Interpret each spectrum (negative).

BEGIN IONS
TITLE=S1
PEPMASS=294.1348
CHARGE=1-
96.0165 11
138.0184 41 C6H4NO3-
200.8652 13
294.1341 100 precursor
END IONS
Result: C15H20NO5-; most likely C15H21NO5 as [M-H]-. No structure assigned. Class: Benzene and substituted derivatives. (p = 0.84). Eluted at 2.6 min. Collision energy 32.5.

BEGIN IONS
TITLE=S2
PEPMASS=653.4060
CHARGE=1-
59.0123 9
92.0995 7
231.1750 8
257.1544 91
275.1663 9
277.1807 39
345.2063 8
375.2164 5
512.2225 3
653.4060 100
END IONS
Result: Best ion formula, uncertain: C39H57O8-. A better scan would help confirm this. Eluted at 2.6 min. Collision energy 32.5.

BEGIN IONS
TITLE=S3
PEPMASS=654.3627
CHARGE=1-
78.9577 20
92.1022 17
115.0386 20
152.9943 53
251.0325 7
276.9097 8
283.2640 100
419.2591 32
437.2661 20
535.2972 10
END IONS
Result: Best ion formula, uncertain: C30H57NO12P-. Eluted at 2.4 min. Collision energy 32.5.

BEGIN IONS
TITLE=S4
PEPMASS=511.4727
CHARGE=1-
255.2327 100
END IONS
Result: The ion is C32H63O4-. Eluted at 2.7 min. Collision energy 32.5.

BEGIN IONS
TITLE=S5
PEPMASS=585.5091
92.0969 2
158.1847 3
222.8239 2
255.2325 100 C16H31O2-
388.2926 3
413.2824 2
497.5143 2
512.2911 3
548.7498 2
END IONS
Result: Best ion formula, uncertain: C35H69O6-. The spectrum may be mixed. Eluted at 2.7 min. Collision energy 32.5.

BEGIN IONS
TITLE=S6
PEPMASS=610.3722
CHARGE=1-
59.0124 17
92.0983 21
99.1105 9
115.0387 100 C5H7O3-
223.0690 10
283.2633 33 C18H35O2-
411.9875 12
506.9230 11
END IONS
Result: Tentatively the lipid PC 20:0 (C28H56NO8P, [M+HCOO]-). A better scan would help confirm this. (p = 0.56). Eluted at 2.6 min. Collision energy 32.5.

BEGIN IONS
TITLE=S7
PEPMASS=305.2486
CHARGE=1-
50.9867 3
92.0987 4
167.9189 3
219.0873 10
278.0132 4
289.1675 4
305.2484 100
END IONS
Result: Best ion formula, uncertain: C20H33O2-. Eluted at 2.7 min. Collision energy 32.5.

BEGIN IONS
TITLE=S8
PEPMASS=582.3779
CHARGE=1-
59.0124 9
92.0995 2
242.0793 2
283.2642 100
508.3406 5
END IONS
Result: The ion is C28H57NO9P-. A better scan would help confirm this. Eluted at 2.5 min. Collision energy 32.5.

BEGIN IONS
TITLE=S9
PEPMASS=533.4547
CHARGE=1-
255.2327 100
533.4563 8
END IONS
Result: The ion is C32H62NaO4-. This ion alone may not settle the call. Eluted at 2.7 min. Collision energy 32.5.

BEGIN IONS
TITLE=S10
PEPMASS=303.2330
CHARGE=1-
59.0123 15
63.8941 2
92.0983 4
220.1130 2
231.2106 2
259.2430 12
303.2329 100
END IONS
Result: The ion is C20H31O2-. A better scan would help confirm this. Eluted at 2.6 min. Collision energy 32.5.

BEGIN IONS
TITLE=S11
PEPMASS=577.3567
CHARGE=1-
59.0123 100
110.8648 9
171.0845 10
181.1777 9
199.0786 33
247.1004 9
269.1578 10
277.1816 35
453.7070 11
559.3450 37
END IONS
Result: No formula scored well. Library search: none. Eluted at 2.6 min. Collision energy 32.5.

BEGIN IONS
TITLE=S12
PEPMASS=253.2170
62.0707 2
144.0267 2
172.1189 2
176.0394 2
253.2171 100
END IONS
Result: Best ion formula, uncertain: C16H29O2-. Eluted at 2.5 min. Collision energy 32.5.

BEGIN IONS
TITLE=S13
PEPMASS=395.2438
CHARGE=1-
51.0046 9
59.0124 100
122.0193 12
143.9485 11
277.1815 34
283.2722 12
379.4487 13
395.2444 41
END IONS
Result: Best ion formula, uncertain: C22H35O6-. Eluted at 2.4 min. Collision energy 32.5.

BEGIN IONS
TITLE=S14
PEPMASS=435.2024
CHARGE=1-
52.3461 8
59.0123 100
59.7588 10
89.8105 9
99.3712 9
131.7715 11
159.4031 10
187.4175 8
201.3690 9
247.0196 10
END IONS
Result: The ion is C23H31O8-. A better scan would help confirm this. Much of the strong signal is not assigned to this ion. Eluted at 2.6 min. Collision energy 32.5.

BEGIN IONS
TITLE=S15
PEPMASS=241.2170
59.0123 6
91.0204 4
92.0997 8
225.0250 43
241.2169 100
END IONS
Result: Best ion formula, uncertain: C15H29O2-. Eluted at 2.7 min. Collision energy 32.5.

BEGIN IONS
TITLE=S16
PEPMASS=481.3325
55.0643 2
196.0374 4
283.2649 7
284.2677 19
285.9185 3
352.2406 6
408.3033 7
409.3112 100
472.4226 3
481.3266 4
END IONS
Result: Best ion formula, uncertain: C31H45O4-. A better scan would help confirm this. Eluted at 2.7 min. Collision energy 32.5.

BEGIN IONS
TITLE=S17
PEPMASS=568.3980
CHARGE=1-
59.0122 15
78.9576 35
92.1001 29
168.0428 25 C4H11NO4P-
265.1556 15 C12H26O4P-
405.2790 34
482.5149 16
494.3595 100 C25H53NO6P- (loss of C3H6O2)
END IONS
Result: C28H59NO8P-; most likely C26H56NO6P as [M+CH3COO]-. No structure assigned. Class: Glycerophospholipids. (p = 0.88). Eluted at 2.7 min. Collision energy 32.5.

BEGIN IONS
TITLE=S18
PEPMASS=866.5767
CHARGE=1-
92.0985 25
171.1018 33 C9H15O3-
182.9619 13
211.1331 18 C12H19O3-
229.1439 13 C12H21O4-
245.7351 12
255.2322 81 C16H31O2-
329.2345 100 C21H31NO2-•
721.4677 28
792.5463 53
END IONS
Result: Tentatively the lipid PC 34:1;O3 (C42H82NO11P, [M+CH3COO]-). (p = 0.69). Eluted at 2.6 min. Collision energy 32.5.

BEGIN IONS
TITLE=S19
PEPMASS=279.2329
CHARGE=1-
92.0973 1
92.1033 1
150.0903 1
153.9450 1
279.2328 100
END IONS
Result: Best ion formula, uncertain: C18H31O2-. Eluted at 2.6 min. Collision energy 32.5.

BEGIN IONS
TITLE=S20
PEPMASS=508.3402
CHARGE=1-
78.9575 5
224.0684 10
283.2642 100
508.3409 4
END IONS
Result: C25H51NO7P-; most likely C25H52NO7P as [M-H]-. No structure assigned. Eluted at 2.6 min. Collision energy 32.5.

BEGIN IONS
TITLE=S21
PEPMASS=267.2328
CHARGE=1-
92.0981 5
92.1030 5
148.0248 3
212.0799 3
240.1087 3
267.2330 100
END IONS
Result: Best ion formula, uncertain: C17H31O2-. Eluted at 2.6 min. Collision energy 32.5.

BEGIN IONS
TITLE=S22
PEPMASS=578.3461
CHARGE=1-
59.0123 24
115.0386 100 C5H7O3-
179.8784 10
213.9744 13 C3H5NO8P-
255.7344 13
260.0973 10
283.2646 32
493.3497 12
538.9050 13
544.4135 13
END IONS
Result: Best ion formula, uncertain: C28H53NO9P-. A better scan would help confirm this. (p = 0.80). Eluted at 2.6 min. Collision energy 32.5.

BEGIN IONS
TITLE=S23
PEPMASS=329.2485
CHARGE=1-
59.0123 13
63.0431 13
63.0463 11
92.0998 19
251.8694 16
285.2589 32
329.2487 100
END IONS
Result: Best ion formula, uncertain: C22H33O2-. Eluted at 2.6 min. Collision energy 32.5.

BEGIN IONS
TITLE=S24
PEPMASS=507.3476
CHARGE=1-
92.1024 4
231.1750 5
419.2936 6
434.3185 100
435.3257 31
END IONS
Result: Best ion formula, uncertain: C33H47O4-. Eluted at 2.6 min. Collision energy 32.5.

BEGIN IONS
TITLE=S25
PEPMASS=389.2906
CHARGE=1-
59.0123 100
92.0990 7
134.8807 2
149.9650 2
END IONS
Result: Best ion formula, uncertain: C21H41O6-. Much of the strong signal is not assigned to this ion. Eluted at 2.7 min. Collision energy 32.5.

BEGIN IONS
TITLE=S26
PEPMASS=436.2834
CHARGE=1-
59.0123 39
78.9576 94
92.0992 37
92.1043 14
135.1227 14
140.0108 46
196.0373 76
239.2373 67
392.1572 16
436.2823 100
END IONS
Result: The ion is C21H43NO6P-. Eluted at 2.5 min. Collision energy 32.5.

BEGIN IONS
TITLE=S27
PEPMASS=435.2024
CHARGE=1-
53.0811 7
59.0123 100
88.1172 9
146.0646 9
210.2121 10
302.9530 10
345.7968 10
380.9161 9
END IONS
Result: Best ion formula, uncertain: C23H31O8-. Much of the strong signal is not assigned to this ion. Eluted at 2.4 min. Collision energy 32.5.

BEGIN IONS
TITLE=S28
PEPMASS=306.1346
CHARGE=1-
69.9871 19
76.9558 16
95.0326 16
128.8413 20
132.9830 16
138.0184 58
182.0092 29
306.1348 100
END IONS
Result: Best ion formula, uncertain: C16H20NO5-. Eluted at 2.7 min. Collision energy 32.5.

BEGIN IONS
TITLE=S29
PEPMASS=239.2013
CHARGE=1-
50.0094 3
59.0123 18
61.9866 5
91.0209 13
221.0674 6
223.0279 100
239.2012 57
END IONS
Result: C15H27O2-; most likely C15H28O2 as [M-H]-. No structure assigned. Much of the strong signal is not assigned to this ion. Eluted at 2.4 min. Collision energy 32.5.

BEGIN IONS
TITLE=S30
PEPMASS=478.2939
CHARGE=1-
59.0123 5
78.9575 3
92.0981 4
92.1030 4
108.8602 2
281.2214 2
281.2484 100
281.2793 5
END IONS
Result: Best ion formula, uncertain: C23H45NO7P-. A better scan would help confirm this. Eluted at 2.4 min. Collision energy 32.5.

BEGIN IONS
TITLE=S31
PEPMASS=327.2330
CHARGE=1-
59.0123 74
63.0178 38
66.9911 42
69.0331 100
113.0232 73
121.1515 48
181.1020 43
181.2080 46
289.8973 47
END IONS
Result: Best ion formula, uncertain: C22H31O2-. Much of the strong signal is not assigned to this ion. Eluted at 2.5 min. Collision energy 32.5.

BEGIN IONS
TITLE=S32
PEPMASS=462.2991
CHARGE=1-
63.0164 6
78.9575 83
92.0988 10
140.0105 42 C2H7NO4P-
196.0373 58 C5H11NO5P-
253.7275 8
265.2530 28 C18H33O-
462.2988 100 precursor
END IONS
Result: The ion is C23H45NO6P-. Class: Glycerophospholipids. (p = 1.00). Eluted at 2.6 min. Collision energy 32.5.

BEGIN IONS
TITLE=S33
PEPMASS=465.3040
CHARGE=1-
96.9586 100 HO4S-
465.3041 92 precursor
END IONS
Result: Best ion formula, uncertain: C27H45O4S-. Class: Steroids and steroid derivatives. (p = 0.68). Eluted at 2.7 min. Collision energy 32.5.
Ranked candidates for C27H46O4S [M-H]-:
cholesterol sulfate, CC(C)CCCC(C)C1CCC2C3CC=C4CC(OS(=O)(=O)O)CCC4(C)C3CCC12C 0.16
CC(CCC(C)(C)C)C1CCC2C3CC=C4CC(OS(=O)(=O)O)CCC4(C)C3CCC12C 0.03
none of these 0.81

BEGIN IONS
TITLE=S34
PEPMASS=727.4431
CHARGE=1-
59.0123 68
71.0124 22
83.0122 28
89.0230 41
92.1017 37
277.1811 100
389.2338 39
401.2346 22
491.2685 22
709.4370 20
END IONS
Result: Best ion formula, uncertain: C42H63O10-. A better scan would help confirm this. Eluted at 2.6 min. Collision energy 32.5.

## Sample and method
Organism: Homo sapiens
Instrument: Thermo Q Exactive Orbitrap
Method: lipidomics, negative mode
Material: cultured CD34+-derived reticulocytes
Extract: MeOH:MeCN:H2O (5:3:2)
Study: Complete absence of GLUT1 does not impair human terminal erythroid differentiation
